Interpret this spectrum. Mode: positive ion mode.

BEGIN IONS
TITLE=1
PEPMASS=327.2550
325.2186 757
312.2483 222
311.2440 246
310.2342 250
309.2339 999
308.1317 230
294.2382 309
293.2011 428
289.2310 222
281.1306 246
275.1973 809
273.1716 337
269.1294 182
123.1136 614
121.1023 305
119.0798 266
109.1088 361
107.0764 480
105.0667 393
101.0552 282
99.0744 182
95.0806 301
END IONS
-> Low-mass fragments fit 121.1023 C9H13+. It comes off at 975 s.

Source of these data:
Sample origin: Bacteria (unidentified marine isolate)
Instrument: micrOTOF-Q II
Study design: Marine bacteria isolates were grown in A1 liquid medium and extracted with ethyl acetate for molecular networking. Isolates are annotated with insecticidal and cytotoxic activity and origin.
Preparation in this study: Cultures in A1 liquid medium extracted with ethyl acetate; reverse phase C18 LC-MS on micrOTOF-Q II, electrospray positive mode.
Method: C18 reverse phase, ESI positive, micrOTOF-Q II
Insecticidal activity class: C
Extract: ethyl acetate
Material: bacterial culture extract
Medium: A1 liquid medium
Dataset: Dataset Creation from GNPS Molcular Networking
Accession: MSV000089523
